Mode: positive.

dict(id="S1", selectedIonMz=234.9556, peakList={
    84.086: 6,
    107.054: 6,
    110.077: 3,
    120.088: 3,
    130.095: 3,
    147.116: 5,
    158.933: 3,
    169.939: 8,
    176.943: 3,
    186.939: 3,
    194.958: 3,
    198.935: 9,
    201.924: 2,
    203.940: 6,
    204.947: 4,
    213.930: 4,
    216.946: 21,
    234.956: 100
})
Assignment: Reads as inorganic or metal-containing ion. Eluted at 81 s.

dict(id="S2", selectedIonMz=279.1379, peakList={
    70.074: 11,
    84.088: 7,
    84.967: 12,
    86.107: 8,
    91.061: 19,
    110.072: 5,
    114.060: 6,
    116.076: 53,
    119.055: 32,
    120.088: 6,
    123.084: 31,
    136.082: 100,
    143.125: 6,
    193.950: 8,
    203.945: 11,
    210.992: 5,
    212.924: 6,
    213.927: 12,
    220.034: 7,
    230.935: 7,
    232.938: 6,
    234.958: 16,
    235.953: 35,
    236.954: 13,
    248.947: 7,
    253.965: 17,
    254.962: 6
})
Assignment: Tentative composition C14H19N2O4+. A better scan would help confirm this. Some main peaks are unassigned, so the spectrum may be mixed. Eluted at 88 s.

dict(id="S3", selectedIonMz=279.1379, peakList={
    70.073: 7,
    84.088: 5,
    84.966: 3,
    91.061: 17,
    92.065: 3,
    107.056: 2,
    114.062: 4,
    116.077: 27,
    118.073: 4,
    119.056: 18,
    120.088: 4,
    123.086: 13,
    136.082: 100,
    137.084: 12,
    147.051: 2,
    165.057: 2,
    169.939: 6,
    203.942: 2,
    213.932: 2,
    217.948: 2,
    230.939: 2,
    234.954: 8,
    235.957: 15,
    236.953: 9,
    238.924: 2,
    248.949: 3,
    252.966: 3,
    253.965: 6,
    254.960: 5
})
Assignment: Tentative composition C14H19N2O4+. A better scan would help confirm this. Some main peaks are unassigned, so the spectrum may be mixed. Eluted at 89 s.

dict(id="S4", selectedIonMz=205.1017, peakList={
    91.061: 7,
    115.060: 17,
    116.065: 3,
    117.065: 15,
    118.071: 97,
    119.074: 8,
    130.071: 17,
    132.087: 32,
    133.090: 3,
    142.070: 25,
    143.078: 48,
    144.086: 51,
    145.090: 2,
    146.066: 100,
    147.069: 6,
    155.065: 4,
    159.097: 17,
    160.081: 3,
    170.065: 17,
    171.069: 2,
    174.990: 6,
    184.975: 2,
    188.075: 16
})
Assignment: Losses from the precursor: NH3 to 188.075, H2O + NH3 to 170.065, CH2O2 to 159.097. Eluted at 91 s.

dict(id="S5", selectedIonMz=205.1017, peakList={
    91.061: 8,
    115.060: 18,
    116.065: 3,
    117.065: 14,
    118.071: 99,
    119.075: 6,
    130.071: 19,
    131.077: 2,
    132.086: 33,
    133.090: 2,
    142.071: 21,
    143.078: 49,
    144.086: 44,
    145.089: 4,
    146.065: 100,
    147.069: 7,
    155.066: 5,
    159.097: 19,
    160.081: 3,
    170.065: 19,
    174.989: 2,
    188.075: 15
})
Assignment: Losses from the precursor: NH3 to 188.075, H2O + NH3 to 170.065, CH2O2 to 159.097, C2H5NO2 to 130.071. Eluted at 93 s.

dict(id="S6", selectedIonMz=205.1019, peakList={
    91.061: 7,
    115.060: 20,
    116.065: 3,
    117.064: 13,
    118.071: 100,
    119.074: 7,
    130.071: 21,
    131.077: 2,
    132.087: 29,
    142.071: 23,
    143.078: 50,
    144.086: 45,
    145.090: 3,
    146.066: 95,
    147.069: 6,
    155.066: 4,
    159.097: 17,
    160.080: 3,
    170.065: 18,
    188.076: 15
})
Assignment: Losses from the precursor: NH3 to 188.076, H2O + NH3 to 170.065, CH2O2 to 159.097, C2H5NO2 to 130.071. Eluted at 101 s.

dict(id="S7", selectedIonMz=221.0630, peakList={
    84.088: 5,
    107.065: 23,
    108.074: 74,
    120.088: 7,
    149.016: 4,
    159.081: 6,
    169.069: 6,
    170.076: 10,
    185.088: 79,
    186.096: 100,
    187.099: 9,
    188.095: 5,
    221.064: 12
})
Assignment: Tentative composition C9H15Cl2N2+. A better scan would help confirm this. Some main peaks are unassigned, so the spectrum may be mixed. Eluted at 108 s.

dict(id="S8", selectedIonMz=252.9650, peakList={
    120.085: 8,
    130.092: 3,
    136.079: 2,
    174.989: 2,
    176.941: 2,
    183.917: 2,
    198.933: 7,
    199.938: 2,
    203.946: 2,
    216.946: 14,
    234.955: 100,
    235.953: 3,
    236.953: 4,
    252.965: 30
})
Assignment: Reads as inorganic or metal-containing ion. Eluted at 110 s.

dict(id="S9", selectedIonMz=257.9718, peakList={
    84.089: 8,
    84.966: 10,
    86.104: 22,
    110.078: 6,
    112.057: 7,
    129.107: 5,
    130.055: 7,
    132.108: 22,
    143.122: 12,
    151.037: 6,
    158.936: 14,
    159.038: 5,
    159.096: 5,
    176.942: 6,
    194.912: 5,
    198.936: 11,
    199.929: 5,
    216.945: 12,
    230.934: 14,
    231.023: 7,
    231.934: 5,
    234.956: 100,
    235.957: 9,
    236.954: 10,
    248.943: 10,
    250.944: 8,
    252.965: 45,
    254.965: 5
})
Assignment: Reads as inorganic or metal-containing ion. Eluted at 111 s.

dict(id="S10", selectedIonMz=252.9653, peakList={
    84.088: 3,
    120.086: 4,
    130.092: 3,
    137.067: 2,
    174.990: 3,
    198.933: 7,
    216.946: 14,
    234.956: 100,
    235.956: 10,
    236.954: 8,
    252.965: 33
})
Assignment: Reads as inorganic or metal-containing ion. Eluted at 112 s.

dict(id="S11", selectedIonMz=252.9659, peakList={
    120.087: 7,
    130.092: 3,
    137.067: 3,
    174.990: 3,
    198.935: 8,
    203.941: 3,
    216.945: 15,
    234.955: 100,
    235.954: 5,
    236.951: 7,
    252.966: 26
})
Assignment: Reads as inorganic or metal-containing ion. Eluted at 114 s.

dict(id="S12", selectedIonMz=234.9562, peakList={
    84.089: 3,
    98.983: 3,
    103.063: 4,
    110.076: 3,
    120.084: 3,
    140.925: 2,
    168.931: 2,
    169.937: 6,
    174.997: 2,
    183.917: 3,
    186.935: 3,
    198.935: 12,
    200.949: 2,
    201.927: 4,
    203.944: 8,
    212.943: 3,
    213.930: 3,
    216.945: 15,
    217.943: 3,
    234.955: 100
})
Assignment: Reads as inorganic or metal-containing ion. Eluted at 116 s.

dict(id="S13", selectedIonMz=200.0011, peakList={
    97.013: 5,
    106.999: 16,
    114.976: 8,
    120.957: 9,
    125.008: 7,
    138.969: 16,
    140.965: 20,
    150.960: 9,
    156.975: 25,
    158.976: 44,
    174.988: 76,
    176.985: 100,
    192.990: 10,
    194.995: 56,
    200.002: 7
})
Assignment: Reads as inorganic or metal-containing ion. Eluted at 119 s.

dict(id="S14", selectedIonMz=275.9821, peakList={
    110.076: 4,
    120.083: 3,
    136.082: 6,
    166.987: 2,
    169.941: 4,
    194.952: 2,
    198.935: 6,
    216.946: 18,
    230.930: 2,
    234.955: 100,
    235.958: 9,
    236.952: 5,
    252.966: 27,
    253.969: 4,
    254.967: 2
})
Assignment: Reads as inorganic or metal-containing ion. Eluted at 119 s.

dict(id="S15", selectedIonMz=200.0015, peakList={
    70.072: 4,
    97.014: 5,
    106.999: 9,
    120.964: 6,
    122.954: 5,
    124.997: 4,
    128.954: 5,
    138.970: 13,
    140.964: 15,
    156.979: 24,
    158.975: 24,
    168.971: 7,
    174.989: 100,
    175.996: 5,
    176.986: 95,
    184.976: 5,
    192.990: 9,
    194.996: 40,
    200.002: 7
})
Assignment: Reads as inorganic or metal-containing ion. Eluted at 122 s.

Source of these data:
Organism or sample type: Mus musculus
Instrument: impact
Infection phase: post
Method: LC-MS C18 positive ESI, maXis Impact
Time: day 3 post-infection
Extract: 50% methanol
Treatment: Trypanosoma cruzi infection (CL+Luc)
Health: Chagas disease (infected)
Material: feces
Latitude and longitude as deposited: 32.84 N, 117.26 W
